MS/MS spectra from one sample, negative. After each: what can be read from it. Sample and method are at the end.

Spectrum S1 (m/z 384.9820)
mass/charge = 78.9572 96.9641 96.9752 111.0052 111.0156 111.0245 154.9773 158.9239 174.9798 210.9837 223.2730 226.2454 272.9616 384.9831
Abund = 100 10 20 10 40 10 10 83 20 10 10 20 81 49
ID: The ion is C9H11N2O11P2-. This ion alone may not settle the call. Some main peaks are unassigned, so the spectrum may be mixed. RT 7.9 min.

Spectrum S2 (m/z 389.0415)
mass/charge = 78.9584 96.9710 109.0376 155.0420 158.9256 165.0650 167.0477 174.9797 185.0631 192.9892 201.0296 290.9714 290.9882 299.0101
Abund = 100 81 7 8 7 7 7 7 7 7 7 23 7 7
ion = [O3P-] [H2O4P-] - - - - [C5H12O4P-] [C5H4O5P-] [C9H13O2S-] - - - - -
ID: Tentative composition C10H18N2O10PS-. This ion alone may not settle the call. RT 7.9 min.

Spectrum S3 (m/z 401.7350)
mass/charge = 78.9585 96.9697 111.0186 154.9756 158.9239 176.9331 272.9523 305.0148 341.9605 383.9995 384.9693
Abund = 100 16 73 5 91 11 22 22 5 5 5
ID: Reads as inorganic or metal-containing ion. RT 7.9 min.

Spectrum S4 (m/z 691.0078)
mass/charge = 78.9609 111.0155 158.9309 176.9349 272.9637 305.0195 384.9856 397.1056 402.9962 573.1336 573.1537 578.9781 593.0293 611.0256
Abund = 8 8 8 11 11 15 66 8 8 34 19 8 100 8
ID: Tentative composition C17H20F3N2O20P2-. This ion alone may not settle the call. RT 8.1 min.

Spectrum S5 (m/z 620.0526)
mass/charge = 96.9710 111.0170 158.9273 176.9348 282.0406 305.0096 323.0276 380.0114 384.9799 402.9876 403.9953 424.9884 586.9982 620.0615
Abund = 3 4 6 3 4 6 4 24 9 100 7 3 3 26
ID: The ion is C17H24N3O18P2-. RT 8.0 min.

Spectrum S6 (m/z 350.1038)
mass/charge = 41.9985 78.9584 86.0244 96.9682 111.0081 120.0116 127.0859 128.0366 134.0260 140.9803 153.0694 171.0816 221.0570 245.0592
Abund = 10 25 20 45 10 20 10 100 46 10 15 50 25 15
ion = [CNO-] - [C3H4NO2-] - [C5H3O3-] [C3H6NO2S-] - [C5H6NO3-] [C7H4NO2-] - - - [C10H9N2O4- (loss of C2H11NO3S)] [C9H13N2O4S- (loss of C3H7NO3)]
ID: Tentative composition C12H20N3O7S-. RT 8.1 min.

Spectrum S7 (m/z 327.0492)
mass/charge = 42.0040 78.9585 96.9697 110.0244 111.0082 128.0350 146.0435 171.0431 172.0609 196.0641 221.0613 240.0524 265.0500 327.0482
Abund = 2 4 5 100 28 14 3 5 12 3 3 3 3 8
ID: By mass alone: 128.0350 C5H6NO3-. Formula candidates: C11H12N4O6P- 0.46. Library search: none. RT 8.1 min.

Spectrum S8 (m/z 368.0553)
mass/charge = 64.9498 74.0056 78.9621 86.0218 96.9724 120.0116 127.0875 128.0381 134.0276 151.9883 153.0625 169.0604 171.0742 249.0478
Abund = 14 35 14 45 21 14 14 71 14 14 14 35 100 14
ion = - [C2H4NS-] - - - [C3H6NO2S-] [C6H11N2O-] - [C4H8NO2S-] - - [C7H9N2O3- (loss of C4H9NO4S2)] - -
ID: The ion is C11H18N3O7S2-. RT 8.1 min.

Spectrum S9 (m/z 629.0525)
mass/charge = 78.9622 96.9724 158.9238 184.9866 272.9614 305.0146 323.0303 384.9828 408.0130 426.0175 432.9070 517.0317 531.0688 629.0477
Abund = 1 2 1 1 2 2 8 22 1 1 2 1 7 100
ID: Likely formula C18H24N4O17P2 ([M-H]-, ion C18H23N4O17P2-). RT 7.9 min.
Structure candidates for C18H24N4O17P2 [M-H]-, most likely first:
O=c1ccn(C2OC(COP(=O)(O)OP(=O)(O)OCC3OC(n4ccc(=O)[nH]c4=O)C(O)C3O)C(O)C2O)c(=O)[nH]1: 0.30
O=c1ccn(C2OC(COP(=O)(O)OC3C(COP(=O)(O)O)OC(n4ccc(=O)[nH]c4=O)C3O)C(O)C2O)c(=O)[nH]1: 0.14
O=c1ccn(C2OC(COP(=O)(O)OC3C(CO)OC(n4ccc(=O)[nH]c4=O)C3OP(=O)(O)O)C(O)C2O)c(=O)[nH]1: 0.08
O=c1ccn(C2OC(COP(=O)(O)OC3C(OP(=O)(O)O)C(CO)OC3n3ccc(=O)[nH]c3=O)C(O)C2O)c(=O)[nH]1: 0.04
O=c1ccn(C2OC(COP(=O)(O)OC3C(O)C(COP(=O)(O)O)OC3n3ccc(=O)[nH]c3=O)C(O)C2O)c(=O)[nH]1: 0.04
other: 0.40

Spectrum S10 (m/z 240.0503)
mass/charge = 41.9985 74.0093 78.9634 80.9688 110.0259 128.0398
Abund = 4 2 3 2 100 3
ion = - - - - [C5H4NO2- (loss of C5H6O4)] -
ID: Tentative composition C10H10NO6-. This scan alone may not settle the call. RT 8.0 min.

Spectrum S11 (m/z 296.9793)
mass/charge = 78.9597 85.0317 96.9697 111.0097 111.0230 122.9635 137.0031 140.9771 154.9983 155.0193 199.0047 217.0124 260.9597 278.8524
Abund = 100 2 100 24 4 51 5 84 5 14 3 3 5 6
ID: Reads as inorganic or metal-containing ion. RT 8.0 min.

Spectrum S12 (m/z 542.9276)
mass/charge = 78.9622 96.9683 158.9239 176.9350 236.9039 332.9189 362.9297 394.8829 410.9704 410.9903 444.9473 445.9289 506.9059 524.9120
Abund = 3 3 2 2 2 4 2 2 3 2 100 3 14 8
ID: Reads as inorganic or metal-containing ion. RT 8.0 min.

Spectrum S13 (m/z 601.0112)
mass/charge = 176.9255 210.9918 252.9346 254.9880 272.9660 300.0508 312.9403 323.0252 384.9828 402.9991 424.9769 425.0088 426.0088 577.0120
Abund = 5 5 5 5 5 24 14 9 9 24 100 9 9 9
ion = - - [C3H3NaO10P-] - - - - - - - [C9H12N2NaO12P2- (loss of C6H8O6)] - - -
ID: [M+Na-2H]- of C15H22N2O18P2; a weak lead is Uridine 5'-diphosphoglucuronic acid, O=C(O)C1OC(OP(=O)(O)OP(=O)(O)OCC2OC(n3ccc(=O)[nH]c3=O)C(O)C2O)C(O)C(O)C1O or something close to it. This ion alone may not settle the call. RT 8.0 min.

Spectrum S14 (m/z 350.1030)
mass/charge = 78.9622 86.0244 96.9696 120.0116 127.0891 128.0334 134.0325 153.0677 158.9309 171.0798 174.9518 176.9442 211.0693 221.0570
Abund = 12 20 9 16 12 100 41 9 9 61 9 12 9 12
ion = - [C3H4NO2-] - [C3H6NO2S-] - - - [C7H9N2O2- (loss of C5H11NO5S)] - - - - - [C10H9N2O4- (loss of C2H11NO3S)]
ID: Likely formula C12H21N3O7S ([M-H]-, ion C12H20N3O7S-). Class: Carboxylic acids and derivatives. RT 8.0 min.

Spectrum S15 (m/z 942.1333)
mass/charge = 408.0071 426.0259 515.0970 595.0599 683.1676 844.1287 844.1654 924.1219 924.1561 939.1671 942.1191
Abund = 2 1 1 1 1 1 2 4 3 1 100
ion = - - - - - - [C27H40N7O18P2S- (loss of H3PO4)] [C27H41N7O21P3S- (loss of H2O)] - - -
ID: Likely formula C27H44N7O22P3S ([M-H]-, ion C27H43N7O22P3S-). This scan alone may not settle the call. RT 8.1 min.
Structure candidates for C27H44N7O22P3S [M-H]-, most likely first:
CC(C)(COP(=O)(O)OP(=O)(O)OCC1OC(n2cnc3c(N)ncnc32)C(O)C1OP(=O)(O)O)C(O)C(=O)NCCC(=O)NCCSC(=O)C1OC(O)C(O)C(O)C1O: 0.09
CC(C)(COP(=O)(O)OP(=O)(O)OCC1OC(n2cnc3c(N)ncnc32)C(O)C1OP(=O)(O)O)C(O)C(=O)NCCC(=O)NCCSC(=O)C(CCC(=O)O)C(O)(O)O: 0.06
other: 0.85

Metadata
Organism: Homo sapiens
MS platform: ABI Sciex 6600 TripleTOF
Study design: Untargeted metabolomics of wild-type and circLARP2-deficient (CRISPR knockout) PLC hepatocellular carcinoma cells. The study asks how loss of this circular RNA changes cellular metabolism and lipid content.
Run details: genotype: wild type; strain: PLC/PRF/5 (PLC) hepatocellular carcinoma cell line; material: Cultured cells; chromatography: HILIC; ACQUITY UPLC BEH Amide (100 x 2.1mm,1.7um)
Title: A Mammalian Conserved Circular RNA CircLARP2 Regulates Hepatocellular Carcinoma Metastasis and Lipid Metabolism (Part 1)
